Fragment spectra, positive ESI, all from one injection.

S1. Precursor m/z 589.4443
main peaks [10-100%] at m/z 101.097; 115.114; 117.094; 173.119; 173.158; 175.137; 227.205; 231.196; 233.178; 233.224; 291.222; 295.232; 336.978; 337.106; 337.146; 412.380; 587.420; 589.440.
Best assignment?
Low-mass fragments fit 115.114 C7H15O+. It comes off at 526 s.

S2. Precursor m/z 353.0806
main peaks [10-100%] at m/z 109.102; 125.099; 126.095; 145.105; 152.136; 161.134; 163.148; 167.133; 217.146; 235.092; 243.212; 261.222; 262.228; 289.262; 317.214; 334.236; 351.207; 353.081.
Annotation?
Low-mass fragments fit 125.099 C8H13O+. It comes off at 333 s.

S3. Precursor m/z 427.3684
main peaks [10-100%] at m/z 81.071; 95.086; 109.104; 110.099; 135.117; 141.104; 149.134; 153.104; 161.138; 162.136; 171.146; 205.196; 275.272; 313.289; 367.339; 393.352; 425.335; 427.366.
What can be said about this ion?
Low-mass fragments fit 110.099 C7H12N+, 109.104 C8H13+. Ranked ion formulas (unconfirmed): C23H47N4O3+, score 0.14; C28H47N2O+, score 0.09. It comes off at 472 s.

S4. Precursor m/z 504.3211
main peaks [10-100%] at m/z 89.063; 102.070; 121.069 [C5H13OS+]; 133.088 [C6H13O3+]; 149.062 [C9H9O2+]; 155.099; 165.094 [C10H13O2+]; 177.114 [C8H17O4+]; 178.124 [C11H16NO+]; 221.139; 247.212 [C14H31OS+]; 265.170; 407.337 [C22H47O6+ loss of H3NO3S]; 408.345; 424.366; 501.338; 502.344; 504.320 [precursor].
Annotation?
Tentatively C12-alkyl-5-ethoxy-sulfate, CCCCCCCCCCCCOCCOCCOCCOCCOCCOS(=O)(=O)O or a related isomer (C22H46O9S, [M+NH4]+). This scan alone may not settle the call. (p = 0.50). It comes off at 375 s.
Structure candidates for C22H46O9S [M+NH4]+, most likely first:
- 50% C12-alkyl-5-ethoxy-sulfate, CCCCCCCCCCCCOCCOCCOCCOCCOCCOS(=O)(=O)O
- 50% other

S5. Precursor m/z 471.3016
main peaks [10-100%] at m/z 89.063; 133.088 [C6H13O3+]; 195.125 [C8H19O5+]; 391.344 [C22H47O5+ loss of SO3]; 392.348; 393.350.
other peaks [0-10%] at m/z 90.066; 97.105; 125.097 [C8H13O+]; 132.103; 155.115; 157.089 [C8H13O3+]; 161.097 [C11H13O+]; 175.115; 207.173; 217.196 [C16H25+]; 221.141 [C10H21O5+]; 455.350.
Annotation?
Likely formula C22H46O8S ([M+H]+, ion C22H47O8S+). Another ion of the same compound would help confirm this. (p = 0.72). It comes off at 421 s.

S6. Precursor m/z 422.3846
main peaks [10-100%] at m/z 133.087; 162.981; 195.124 [C8H19O5+]; 237.053; 275.276 [C20H35+ loss of C3H17NO5]; 405.359 [C23H49O5+ loss of NH3]; 406.362.
other peaks [0-10%] at m/z 89.063; 97.069; 147.120; 171.140 [C10H19O2+]; 180.993; 196.128; 293.114; 299.294; 404.314; 407.363; 414.789.
What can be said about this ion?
Tentatively 2-[2-[2-(2-pentadecoxyethoxy)ethoxy]ethoxy]ethanol, CCCCCCCCCCCCCCCOCCOCCOCCOCCO or a related isomer (C23H48O5, [M+NH4]+). This scan alone may not settle the call. (p = 0.55). It comes off at 465 s.
Structure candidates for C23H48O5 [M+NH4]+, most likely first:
- 55% 2-[2-[2-(2-pentadecoxyethoxy)ethoxy]ethoxy]ethanol, CCCCCCCCCCCCCCCOCCOCCOCCOCCO
- 45% other

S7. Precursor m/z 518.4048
main peaks [10-100%] at m/z 91.082; 95.092; 125.099; 157.087 [C8H13O3+]; 177.113; 227.130 [C12H19O4+]; 245.141 [C12H21O5+]; 252.818; 309.284 [C20H37O2+]; 311.293; 313.274 [C19H37O3+]; 315.287; 395.228; 397.337; 453.270; 483.369 [C28H51O6+ loss of H2O + NH3]; 484.371; 515.389.
Best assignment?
The ion is C28H56NO7+. Class: Glycerolipids. This scan alone may not settle the call. (p = 0.97). It comes off at 472 s.

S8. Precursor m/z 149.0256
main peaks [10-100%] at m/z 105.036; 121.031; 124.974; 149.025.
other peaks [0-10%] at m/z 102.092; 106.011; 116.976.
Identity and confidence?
Losses from the precursor: CO to 121.031, CO2 to 105.036. It comes off at 506 s.

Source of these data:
Species: Homo sapiens
Acquired on: maXis
Study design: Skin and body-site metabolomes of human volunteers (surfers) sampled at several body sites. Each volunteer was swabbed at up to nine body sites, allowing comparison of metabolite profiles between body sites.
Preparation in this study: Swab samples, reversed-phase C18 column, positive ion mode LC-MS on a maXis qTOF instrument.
Method: C18 column, positive mode, maXis
Material: skin swab, hand
Study: Surferbiome Morocco
